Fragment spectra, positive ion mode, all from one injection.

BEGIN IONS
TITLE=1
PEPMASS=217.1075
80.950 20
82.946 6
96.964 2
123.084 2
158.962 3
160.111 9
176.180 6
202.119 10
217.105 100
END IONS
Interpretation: Reads as inorganic or metal-containing ion. A better scan would help confirm this. Estimated probability 0.68. tR 9.8 min.

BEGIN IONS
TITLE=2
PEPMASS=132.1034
86.097 100 C5H12N+ loss of CH2O2
97.944 21
117.961 46
END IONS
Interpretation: Ion formula probably C6H14NO2+. Estimated probability 0.54. tR 9.1 min.
Possible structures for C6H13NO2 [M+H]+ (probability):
- Leucine, CC(C)CC(N)C(=O)O, p=0.26
- none of these, p=0.74

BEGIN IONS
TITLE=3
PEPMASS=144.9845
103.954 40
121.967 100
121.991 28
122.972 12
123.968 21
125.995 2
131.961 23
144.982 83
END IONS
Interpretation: Ion formula probably C5H2N2NaS+. A better scan would help confirm this. Much of the strong signal is not assigned to this ion. tR 9.5 min.

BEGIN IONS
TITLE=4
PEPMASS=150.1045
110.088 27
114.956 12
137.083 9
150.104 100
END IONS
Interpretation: Ion formula probably C8H12N3+. A better scan would help confirm this. tR 9.9 min.

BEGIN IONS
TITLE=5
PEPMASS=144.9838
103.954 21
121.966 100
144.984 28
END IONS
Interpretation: Ion formula probably C5H2N2NaS+. A better scan would help confirm this. Much of the strong signal is not assigned to this ion. tR 8.7 min.

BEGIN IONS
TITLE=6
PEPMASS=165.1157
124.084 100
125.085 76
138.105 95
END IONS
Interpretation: Ion formula probably C8H13N4+. A better scan would help confirm this. tR 9.8 min.

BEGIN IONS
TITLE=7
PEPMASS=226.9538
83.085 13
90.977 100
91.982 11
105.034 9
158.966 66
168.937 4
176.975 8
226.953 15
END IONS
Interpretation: Reads as salt cluster ion (C3HO4F3Na3+). Estimated probability 0.97. tR 9.2 min.

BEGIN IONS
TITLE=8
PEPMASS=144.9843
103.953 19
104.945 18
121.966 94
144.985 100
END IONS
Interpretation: Ion formula probably C5H2N2NaS+. A better scan would help confirm this. Much of the strong signal is not assigned to this ion. tR 8.8 min.

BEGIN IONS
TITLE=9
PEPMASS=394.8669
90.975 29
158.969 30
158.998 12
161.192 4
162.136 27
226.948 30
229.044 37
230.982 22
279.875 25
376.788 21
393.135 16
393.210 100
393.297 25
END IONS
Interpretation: Reads as salt cluster ion (C3H7O8Cl2Na5K+). A better scan would help confirm this. Estimated probability 0.94. tR 9.4 min.

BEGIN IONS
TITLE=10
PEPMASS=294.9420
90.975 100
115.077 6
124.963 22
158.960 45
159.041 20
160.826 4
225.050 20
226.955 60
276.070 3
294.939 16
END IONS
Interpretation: Reads as inorganic or metal-containing ion. Estimated probability 0.80. tR 9.4 min.

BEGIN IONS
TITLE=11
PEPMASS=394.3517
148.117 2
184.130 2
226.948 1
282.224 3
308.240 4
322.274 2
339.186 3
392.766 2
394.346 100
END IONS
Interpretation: Ion formula probably C28H44N+. A better scan would help confirm this. tR 9.0 min.

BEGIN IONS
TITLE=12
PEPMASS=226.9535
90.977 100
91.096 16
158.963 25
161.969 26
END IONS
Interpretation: Reads as salt cluster ion (C3HO4F3Na3+). A better scan would help confirm this. Estimated probability 0.95. tR 8.6 min.

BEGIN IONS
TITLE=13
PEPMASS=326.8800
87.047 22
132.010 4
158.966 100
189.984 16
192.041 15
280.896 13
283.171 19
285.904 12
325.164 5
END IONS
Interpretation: Reads as salt cluster ion (C2H4O4Cl2F3Na3K+). A better scan would help confirm this. Estimated probability 0.89. tR 8.9 min.

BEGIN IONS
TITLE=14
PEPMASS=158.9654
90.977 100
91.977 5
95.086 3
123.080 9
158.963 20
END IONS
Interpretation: Reads as salt cluster ion (C2H2O4Na3+). A better scan would help confirm this. Estimated probability 0.95. tR 9.3 min.

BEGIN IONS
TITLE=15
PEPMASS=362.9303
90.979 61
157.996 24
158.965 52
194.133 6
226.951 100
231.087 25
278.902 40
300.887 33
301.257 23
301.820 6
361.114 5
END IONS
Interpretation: Reads as inorganic or metal-containing ion. Estimated probability 0.80. tR 9.9 min.

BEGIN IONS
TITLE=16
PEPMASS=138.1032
80.952 39
96.082 46 C6H10N+ loss of CH2N2
110.084 29
138.102 100 C7H12N3+ precursor
END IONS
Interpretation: C7H12N3+; most likely C7H11N3 as [M+H]+. No structure assigned. Estimated probability 0.88. tR 9.8 min.
Possible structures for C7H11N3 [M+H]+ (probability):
- 5-methyl-3,3a,6,7-tetrahydropyrazolo[1,5-a]pyrimidine, CC1=NC2CC=NN2CC1, p=0.09
- 2,4,6-triaminotoluene, Cc1c(N)cc(N)cc1N, p=0.05
- 4,5,6,7-tetrahydro-3aH-indazol-3-amine, NC1=NN=C2CCCCC12, p=0.03
- none of these, p=0.83

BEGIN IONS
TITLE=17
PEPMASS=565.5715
137.056 14
175.030 14
281.290 40
282.278 100 C18H36NO+
283.281 39
299.305 36 C18H39N2O+
300.891 11
309.324 42 C20H41N2+
310.311 98 C20H40NO+
311.300 16
327.330 13 C21H43O2+
442.492 13
465.762 18
498.802 15
END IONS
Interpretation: [M+H]+ of C36H72N2O2; probably N-[2-(hexadecanoylamino)ethyl]octadecanamide, CCCCCCCCCCCCCCCCCC(=O)NCCNC(=O)CCCCCCCCCCCCCCC or a near isomer. A better scan would help confirm this. Estimated probability 0.71. tR 8.7 min.
Possible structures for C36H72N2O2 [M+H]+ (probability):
- N-[2-(hexadecanoylamino)ethyl]octadecanamide, CCCCCCCCCCCCCCCCCC(=O)NCCNC(=O)CCCCCCCCCCCCCCC, p=0.71
- none of these, p=0.29

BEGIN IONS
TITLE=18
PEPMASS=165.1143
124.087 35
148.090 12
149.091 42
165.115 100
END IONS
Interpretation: Ion formula probably C8H13N4+. A better scan would help confirm this. tR 9.2 min.

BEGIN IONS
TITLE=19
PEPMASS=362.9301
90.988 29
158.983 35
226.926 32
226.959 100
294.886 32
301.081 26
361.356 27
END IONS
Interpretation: Reads as inorganic or metal-containing ion. A better scan would help confirm this. Estimated probability 0.73. tR 9.1 min.

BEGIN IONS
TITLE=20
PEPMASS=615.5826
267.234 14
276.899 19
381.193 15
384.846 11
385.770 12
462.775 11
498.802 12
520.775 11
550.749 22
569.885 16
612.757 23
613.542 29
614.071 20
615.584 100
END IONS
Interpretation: Ion formula probably C38H76N2NaO2+. Another ion of the same compound would help confirm this. Much of the strong signal is not assigned to this ion. tR 9.5 min.

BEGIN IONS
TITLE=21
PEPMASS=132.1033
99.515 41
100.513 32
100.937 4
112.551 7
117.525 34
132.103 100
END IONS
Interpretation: Ion formula probably C6H14NO2+. A better scan would help confirm this. tR 9.2 min.

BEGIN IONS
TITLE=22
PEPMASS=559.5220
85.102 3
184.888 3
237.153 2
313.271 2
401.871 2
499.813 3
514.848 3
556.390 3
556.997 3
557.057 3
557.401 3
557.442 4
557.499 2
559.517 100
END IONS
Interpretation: Ion formula probably C34H68N2NaO2+. Another ion of the same compound would help confirm this. tR 8.8 min.

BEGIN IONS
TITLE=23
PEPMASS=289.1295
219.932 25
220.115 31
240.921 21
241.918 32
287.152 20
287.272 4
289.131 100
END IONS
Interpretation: Ion formula probably C14H17N4O3+. A better scan would help confirm this. tR 9.2 min.

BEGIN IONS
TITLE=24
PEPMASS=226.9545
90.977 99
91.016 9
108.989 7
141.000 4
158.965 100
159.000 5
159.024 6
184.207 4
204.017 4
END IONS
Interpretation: Reads as salt cluster ion (C3HO4F3Na3+). A better scan would help confirm this. Estimated probability 0.92. tR 9.8 min.

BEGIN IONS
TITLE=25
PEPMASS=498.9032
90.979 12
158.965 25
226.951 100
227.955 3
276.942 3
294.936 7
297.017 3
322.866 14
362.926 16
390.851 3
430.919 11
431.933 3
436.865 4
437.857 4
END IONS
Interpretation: Reads as inorganic or metal-containing ion. Estimated probability 0.80. tR 9.9 min.

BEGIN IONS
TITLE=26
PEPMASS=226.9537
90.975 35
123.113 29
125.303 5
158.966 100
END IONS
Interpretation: Reads as salt cluster ion (C3HO4F3Na3+). A better scan would help confirm this. Estimated probability 0.95. tR 8.7 min.

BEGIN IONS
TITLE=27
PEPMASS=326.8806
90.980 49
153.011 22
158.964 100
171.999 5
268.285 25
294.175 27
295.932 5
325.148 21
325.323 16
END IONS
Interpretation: Reads as inorganic or metal-containing ion. A better scan would help confirm this. Estimated probability 0.73. tR 9.4 min.

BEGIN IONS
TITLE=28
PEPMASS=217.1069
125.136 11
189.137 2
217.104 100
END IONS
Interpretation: Reads as inorganic or metal-containing ion. A better scan would help confirm this. Estimated probability 0.68. tR 8.9 min.

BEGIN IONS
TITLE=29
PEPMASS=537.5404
105.069 4 C8H9+
135.113 5 C5H15N2O2+
196.132 5 C11H18NO2+
281.294 27 C18H37N2+
282.278 96 C18H36NO+
283.283 37
284.284 6
296.268 4
299.305 30 C18H39N2O+
360.853 4
367.211 4
423.340 4
507.357 6
537.535 100 C34H69N2O2+ precursor
END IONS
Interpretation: [M+H]+ of C34H68N2O2; a weak lead is N-[2-(hexadecanoylamino)ethyl]hexadecanamide, CCCCCCCCCCCCCCCC(=O)NCCNC(=O)CCCCCCCCCCCCCCC or something close to it. Likely class: Fatty Acyls. Estimated probability 0.65. tR 8.9 min.
Possible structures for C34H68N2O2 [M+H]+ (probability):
- N-[2-(hexadecanoylamino)ethyl]hexadecanamide, CCCCCCCCCCCCCCCC(=O)NCCNC(=O)CCCCCCCCCCCCCCC, p=0.65
- none of these, p=0.35

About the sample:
Organism: Homo sapiens
MS platform: maXis
Study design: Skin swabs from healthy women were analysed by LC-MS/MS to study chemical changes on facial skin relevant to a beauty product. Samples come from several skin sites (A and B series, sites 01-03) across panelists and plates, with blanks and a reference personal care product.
Run details: clinical group: healthy; material: facial skin swab; method: C18 reverse phase, ESI positive, maXis; extract: ethanol-water 1:1
Dataset: Shiseido skin samples
MassIVE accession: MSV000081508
